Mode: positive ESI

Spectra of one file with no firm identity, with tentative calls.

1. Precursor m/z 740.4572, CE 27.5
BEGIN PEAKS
[67.0550,488] "C5H7+";
[81.0705,518] "C6H9+";
[93.0703,618] "C7H9+";
[95.0860,604] "C7H11+";
[135.1168,561] "C10H15+";
[163.1116,620] "C11H15O+";
[227.1274,854] "C12H19O4+";
[283.1537,1000] "C15H23O5+";
[335.2576,972] "C21H35O3+";
[543.3674,881] "C33H51O6+"
END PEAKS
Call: Tentative composition C39H66NO12+. Confidence 0.64.

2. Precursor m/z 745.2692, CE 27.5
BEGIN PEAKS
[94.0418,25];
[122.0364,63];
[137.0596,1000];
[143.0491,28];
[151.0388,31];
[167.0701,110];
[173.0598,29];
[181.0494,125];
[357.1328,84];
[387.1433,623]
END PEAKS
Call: Tentative formulas, best first: C37H45O16+ (92% of fragment height). If right, neutral C37H44O16, [M+H]+. Under C37H45O16+: fragment formulas: 387.1433 C21H23O7+, 357.1328 C20H21O6+, 181.0494 C9H9O4+, 167.0701 C9H11O3+, 137.0596 C8H9O2+.

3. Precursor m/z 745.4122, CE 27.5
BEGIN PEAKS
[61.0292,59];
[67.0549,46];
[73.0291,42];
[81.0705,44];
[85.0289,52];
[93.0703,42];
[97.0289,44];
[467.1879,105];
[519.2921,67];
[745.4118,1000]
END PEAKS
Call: Fragments with one fitting formula: 97.0289 C5H5O2+, 93.0703 C7H9+, 85.0289 C4H5O2+, 81.0705 C6H9+.

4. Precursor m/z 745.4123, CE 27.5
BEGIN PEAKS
[61.0293,80] "C2H5O2+";
[67.0551,70] "C5H7+";
[73.0292,61] "C3H5O2+";
[85.0290,80] "C4H5O2+";
[91.0398,55] "C3H7O3+";
[93.0705,67] "C7H9+";
[97.0287,75] "C5H5O2+";
[467.1900,54] "C21H32NaO10+";
[519.2947,75];
[745.4120,1000] "C39H62NaO12+ (precursor)"
END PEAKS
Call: Ion C39H62NaO12+, likely [M+Na]+ of C39H62O12; structure open. Confidence 0.74.

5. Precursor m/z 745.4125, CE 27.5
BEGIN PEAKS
[61.0292,43] "C2H5O2+";
[67.0550,39] "C5H7+";
[81.0705,40] "C6H9+";
[93.0704,45] "C7H9+";
[95.0860,37] "C7H11+";
[135.1168,36] "C10H15+";
[249.1098,78] "C12H18NaO4+";
[467.1890,94] "C21H32NaO10+";
[519.2921,50] "C27H44NaO8+";
[745.4121,1000] "C39H62NaO12+ (precursor)"
END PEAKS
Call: Ion C39H62NaO12+, likely [M+Na]+ of C39H62O12; structure open. Confidence 0.78.

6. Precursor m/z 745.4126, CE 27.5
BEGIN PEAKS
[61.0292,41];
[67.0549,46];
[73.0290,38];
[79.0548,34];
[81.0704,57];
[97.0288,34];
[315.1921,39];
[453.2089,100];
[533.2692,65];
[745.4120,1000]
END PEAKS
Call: Fragments with one fitting formula: 97.0288 C5H5O2+, 81.0704 C6H9+, 79.0548 C6H7+, 73.0290 C3H5O2+.

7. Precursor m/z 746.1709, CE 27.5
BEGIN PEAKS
[89.0391,161] "C7H5+";
[117.0337,153] "C8H5O+";
[135.0440,278] "C8H7O2+";
[145.0284,186] "C9H5O2+";
[163.0389,1000] "C9H7O3+";
[286.0711,39];
[332.0760,49] "C16H14NO7+";
[404.0971,58] "C19H18NO9+";
[422.1077,170] "C19H20NO10+";
[584.1393,226] "C28H26NO13+"
END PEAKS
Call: Ion C37H32NO16+, likely [M+H]+ of C37H31NO16; structure open. Confidence 0.77.

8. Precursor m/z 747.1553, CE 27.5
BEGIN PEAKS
[137.0235,323] "C7H5O3+";
[177.0182,224] "C9H5O4+";
[295.0589,325];
[353.0807,277] "C23H13O4+";
[371.0909,370] "C23H15O5+";
[381.0753,318] "C24H13O5+";
[399.0860,878] "C24H15O6+";
[461.0864,520] "C25H17O9+";
[489.0815,439] "C26H17O10+";
[521.1075,1000] "C27H21O11+"
END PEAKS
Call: Ion C37H31O17+, likely [M+H]+ of C37H30O17; structure open. Confidence 0.88.

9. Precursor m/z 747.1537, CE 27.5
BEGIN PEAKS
[139.0388,450] "C7H7O3+";
[153.0546,408] "C8H9O3+";
[177.0180,389] "C9H5O4+";
[295.0591,604];
[323.0540,510];
[371.0912,404] "C23H15O5+";
[399.0863,912] "C24H15O6+";
[461.0863,559] "C25H17O9+";
[489.0815,512] "C26H17O10+";
[521.1072,1000] "C27H21O11+"
END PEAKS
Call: Ion C37H31O17+, likely [M+H]+ of C37H30O17; structure open. Confidence 0.88.

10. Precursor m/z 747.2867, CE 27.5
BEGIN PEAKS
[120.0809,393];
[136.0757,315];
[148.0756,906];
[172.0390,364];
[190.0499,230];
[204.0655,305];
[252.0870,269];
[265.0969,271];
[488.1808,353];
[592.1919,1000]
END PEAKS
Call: Fragments with one fitting formula: 136.0757 C8H10NO+, 120.0809 C8H10N+.

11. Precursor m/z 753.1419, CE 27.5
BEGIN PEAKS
[205.0471,1000] "C9H10NaO4+";
[367.0787,136] "C18H16NaO7+";
[455.1086,23];
[499.0999,23];
[527.0946,397] "C27H20NaO10+";
[528.0964,26];
[571.0844,208] "C28H20NaO12+";
[572.0845,22];
[753.1417,152] "C37H30NaO16+ (precursor)"
END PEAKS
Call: Tentative composition C37H30NaO16+. Confidence 0.68.

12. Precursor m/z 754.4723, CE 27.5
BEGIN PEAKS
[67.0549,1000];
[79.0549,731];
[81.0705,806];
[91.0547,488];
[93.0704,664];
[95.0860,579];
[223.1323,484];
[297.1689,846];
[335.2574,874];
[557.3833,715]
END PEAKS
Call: Fragments with one fitting formula: 95.0860 C7H11+, 93.0704 C7H9+, 91.0547 C7H7+, 81.0705 C6H9+, 79.0549 C6H7+.

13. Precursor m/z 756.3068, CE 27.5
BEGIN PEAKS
[83.0498,633] "C5H7O+";
[97.0652,560] "C6H9O+";
[125.0598,987] "C7H9O2+";
[143.0702,998] "C7H11O3+";
[145.1011,955] "C11H13+";
[173.0961,794] "C12H13O+";
[187.1116,663] "C13H15O+";
[205.1222,801] "C13H17O2+";
[215.1065,800] "C14H15O2+";
[233.1170,1000] "C14H17O3+"
END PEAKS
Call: Ion C35H50NO17+, likely [M+NH4]+ of C35H46O17; structure open. Confidence 0.77.

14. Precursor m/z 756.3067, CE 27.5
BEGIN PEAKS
[83.0497,688] "C5H7O+";
[85.0290,656] "C4H5O2+";
[125.0598,654] "C7H9O2+";
[143.0703,573] "C7H11O3+";
[145.1012,912] "C11H13+";
[173.0960,572] "C12H13O+";
[187.1116,657] "C13H15O+";
[205.1221,662] "C13H17O2+";
[215.1066,725] "C14H15O2+";
[233.1169,1000] "C14H17O3+"
END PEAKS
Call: Ion C35H50NO17+, likely [M+NH4]+ of C35H46O17; structure open. Confidence 0.75.

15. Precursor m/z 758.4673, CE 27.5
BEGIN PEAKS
[67.0550,795] "C5H7+";
[79.0548,630] "C6H7+";
[81.0705,978] "C6H9+";
[91.0545,454] "C7H7+";
[93.0703,748] "C7H9+";
[105.0702,378] "C8H9+";
[107.0857,435] "C8H11+";
[269.1744,868] "C15H25O4+";
[463.3048,1000] "C27H43O6+";
[543.3666,376]
END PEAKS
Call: Tentative composition C39H68NO13+. Confidence 0.59.

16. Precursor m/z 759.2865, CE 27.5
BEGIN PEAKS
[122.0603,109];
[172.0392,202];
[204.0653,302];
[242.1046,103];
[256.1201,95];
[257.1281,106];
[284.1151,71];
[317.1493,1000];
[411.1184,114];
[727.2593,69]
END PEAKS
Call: Fragments with one fitting formula: 122.0603 C7H8NO+.

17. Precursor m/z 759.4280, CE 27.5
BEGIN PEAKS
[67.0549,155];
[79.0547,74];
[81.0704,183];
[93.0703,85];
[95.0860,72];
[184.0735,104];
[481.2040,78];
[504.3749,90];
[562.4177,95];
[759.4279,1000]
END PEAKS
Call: Fragments with one fitting formula: 95.0860 C7H11+, 93.0703 C7H9+, 81.0704 C6H9+, 79.0547 C6H7+.

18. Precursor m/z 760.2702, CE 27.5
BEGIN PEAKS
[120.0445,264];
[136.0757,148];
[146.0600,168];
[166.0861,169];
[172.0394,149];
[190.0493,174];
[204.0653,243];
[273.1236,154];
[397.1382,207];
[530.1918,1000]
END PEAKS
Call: Fragments with one fitting formula: 136.0757 C8H10NO+.

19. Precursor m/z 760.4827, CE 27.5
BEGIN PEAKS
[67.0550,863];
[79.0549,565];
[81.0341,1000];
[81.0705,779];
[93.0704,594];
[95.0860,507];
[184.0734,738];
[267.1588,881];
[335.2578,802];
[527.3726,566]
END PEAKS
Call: Fragments with one fitting formula: 95.0860 C7H11+, 93.0704 C7H9+, 81.0705 C6H9+, 81.0341 C5H5O+, 79.0549 C6H7+.

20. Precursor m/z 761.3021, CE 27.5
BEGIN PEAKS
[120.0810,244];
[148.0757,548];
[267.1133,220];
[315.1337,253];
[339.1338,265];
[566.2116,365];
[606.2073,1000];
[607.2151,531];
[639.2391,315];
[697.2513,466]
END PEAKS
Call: Fragments with one fitting formula: 120.0810 C8H10N+.

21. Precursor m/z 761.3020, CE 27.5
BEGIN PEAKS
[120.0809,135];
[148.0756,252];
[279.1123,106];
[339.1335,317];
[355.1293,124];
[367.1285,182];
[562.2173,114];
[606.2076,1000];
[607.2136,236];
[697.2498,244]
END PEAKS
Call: Fragments with one fitting formula: 120.0809 C8H10N+.

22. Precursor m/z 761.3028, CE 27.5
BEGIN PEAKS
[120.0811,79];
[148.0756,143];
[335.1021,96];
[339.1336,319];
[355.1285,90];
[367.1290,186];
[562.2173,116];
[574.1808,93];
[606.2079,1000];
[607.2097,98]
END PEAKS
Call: Fragments with one fitting formula: 120.0811 C8H10N+.

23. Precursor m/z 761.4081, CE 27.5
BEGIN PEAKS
[61.0292,38] "C2H5O2+";
[67.0550,51] "C5H7+";
[79.0548,36] "C6H7+";
[81.0705,65] "C6H9+";
[85.0290,45] "C4H5O2+";
[93.0703,53] "C7H9+";
[97.0288,39] "C5H5O2+";
[453.2090,118] "C21H34NaO9+";
[549.2668,38] "C27H42NaO10+";
[761.4068,1000] "C39H62NaO13+ (precursor)"
END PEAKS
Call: Ion C39H62NaO13+, likely [M+Na]+ of C39H62O13; structure open. Confidence 0.77.

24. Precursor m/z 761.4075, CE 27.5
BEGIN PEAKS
[61.0293,45] "C2H5O2+";
[67.0550,60] "C5H7+";
[79.0548,40] "C6H7+";
[81.0705,82] "C6H9+";
[85.0289,41] "C4H5O2+";
[93.0704,45] "C7H9+";
[97.0289,47] "C5H5O2+";
[453.2093,99] "C21H34NaO9+";
[549.2664,41] "C27H42NaO10+";
[761.4070,1000] "C39H62NaO13+ (precursor)"
END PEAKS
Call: Ion C39H62NaO13+, likely [M+Na]+ of C39H62O13; structure open. Confidence 0.77.

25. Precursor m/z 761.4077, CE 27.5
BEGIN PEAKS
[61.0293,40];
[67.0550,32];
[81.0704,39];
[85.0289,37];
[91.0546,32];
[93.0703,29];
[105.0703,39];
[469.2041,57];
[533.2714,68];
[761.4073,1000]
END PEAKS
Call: Fragments with one fitting formula: 105.0703 C8H9+, 93.0703 C7H9+, 91.0546 C7H7+, 85.0289 C4H5O2+, 81.0704 C6H9+.

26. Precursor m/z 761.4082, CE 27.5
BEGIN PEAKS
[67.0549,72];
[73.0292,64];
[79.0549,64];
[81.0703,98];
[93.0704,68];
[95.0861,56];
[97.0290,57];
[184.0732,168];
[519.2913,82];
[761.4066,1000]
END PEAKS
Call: Fragments with one fitting formula: 97.0290 C5H5O2+, 95.0861 C7H11+, 93.0704 C7H9+, 81.0703 C6H9+.

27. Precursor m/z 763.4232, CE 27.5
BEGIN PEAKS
[61.0291,36] "C2H5O2+";
[69.0656,99];
[79.0551,56] "C6H7+";
[81.0707,47] "C6H9+";
[85.0293,39] "C4H5O2+";
[91.0549,45] "C7H7+";
[93.0703,39] "C7H9+";
[104.1075,39];
[535.2902,58];
[763.4229,1000] "C39H64NaO13+ (precursor)"
END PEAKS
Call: Tentative composition C39H64NaO13+. Confidence 0.56.

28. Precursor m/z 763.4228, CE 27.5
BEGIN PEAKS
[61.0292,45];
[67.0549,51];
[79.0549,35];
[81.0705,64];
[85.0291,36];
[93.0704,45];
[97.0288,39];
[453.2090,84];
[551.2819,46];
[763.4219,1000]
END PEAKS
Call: Fragments with one fitting formula: 97.0288 C5H5O2+, 93.0704 C7H9+, 85.0291 C4H5O2+, 81.0705 C6H9+.

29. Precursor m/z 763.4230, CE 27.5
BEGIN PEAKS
[61.0292,44] "C2H5O2+";
[67.0550,45] "C5H7+";
[69.0343,35] "C4H5O+";
[73.0292,38] "C3H5O2+";
[81.0705,42] "C6H9+";
[85.0290,37] "C4H5O2+";
[93.0703,41] "C7H9+";
[97.0288,42] "C5H5O2+";
[469.2058,49] "C21H34NaO10+";
[763.4221,1000] "C39H64NaO13+ (precursor)"
END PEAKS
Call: Tentative composition C39H64NaO13+. Confidence 0.56.

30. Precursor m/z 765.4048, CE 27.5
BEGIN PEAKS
[95.0860,296] "C7H11+";
[107.0858,273] "C8H11+";
[119.0857,192] "C9H11+";
[135.0804,739] "C9H11O+";
[145.1011,196] "C11H13+";
[161.0961,253] "C11H13O+";
[203.1429,747] "C14H19O+";
[421.3098,1000] "C29H41O2+";
[439.3205,979] "C29H43O3+";
[499.3413,521] "C31H47O5+"
END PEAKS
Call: Tentative composition C40H61O14+. Confidence 0.84.

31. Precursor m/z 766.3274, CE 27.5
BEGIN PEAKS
[111.0443,84] "C6H7O2+";
[125.0598,68] "C7H9O2+";
[139.0390,76] "C7H7O3+";
[153.0546,137] "C8H9O3+";
[253.0859,97] "C16H13O3+";
[313.1068,79] "C18H17O5+";
[323.0547,99] "C18H11O6+";
[327.1224,192] "C19H19O5+";
[359.1485,1000] "C20H23O6+";
[371.1484,89] "C21H23O6+"
END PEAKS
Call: Ion C37H52NO16+, likely [M+NH4]+ of C37H48O16; structure open. Class: 2-arylbenzofuran flavonoids. Confidence 0.86.

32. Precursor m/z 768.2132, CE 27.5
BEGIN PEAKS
[89.0391,99] "C7H5+";
[117.0337,90] "C8H5O+";
[135.0441,241] "C8H7O2+";
[139.0389,105] "C7H7O3+";
[145.0284,151] "C9H5O2+";
[163.0389,1000] "C9H7O3+";
[249.0546,104] "C16H9O3+";
[295.0599,330] "C17H11O5+";
[313.0703,110] "C17H13O6+";
[341.0653,106] "C18H13O7+"
END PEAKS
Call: Tentative composition C37H38NO17+. Confidence 0.63.
Possible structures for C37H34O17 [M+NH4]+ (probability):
COC(=O)OC1(C(=O)OC)CC(OC(=O)C=Cc2ccc(O)c(O)c2)C(OC(=O)C=Cc2ccc(O)c(O)c2)C(OC(=O)C=Cc2ccc(O)c(O)c2)C1 (0.14)
not listed (0.86)

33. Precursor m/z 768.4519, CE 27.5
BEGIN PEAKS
[67.0550,365] "C5H7+";
[79.0548,448] "C6H7+";
[81.0705,283] "C6H9+";
[91.0547,347] "C7H7+";
[93.0704,372] "C7H9+";
[105.0702,233] "C8H9+";
[281.1745,432] "C16H25O4+";
[291.1950,719] "C18H27O3+";
[365.2321,302] "C21H33O5+";
[571.3624,1000] "C34H51O7+"
END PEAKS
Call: Ion C40H66NO13+, likely [M+NH4]+ of C40H62O13; structure open. Confidence 0.77.

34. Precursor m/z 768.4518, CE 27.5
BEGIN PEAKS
[67.0550,460] "C5H7+";
[79.0549,541] "C6H7+";
[81.0705,384] "C6H9+";
[91.0547,488] "C7H7+";
[93.0704,522] "C7H9+";
[105.0702,331] "C8H9+";
[281.1747,475] "C16H25O4+";
[291.1949,777] "C18H27O3+";
[365.2321,312] "C21H33O5+";
[571.3630,1000] "C34H51O7+"
END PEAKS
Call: Ion C40H66NO13+, likely [M+NH4]+ of C40H62O13; structure open. Confidence 0.77.
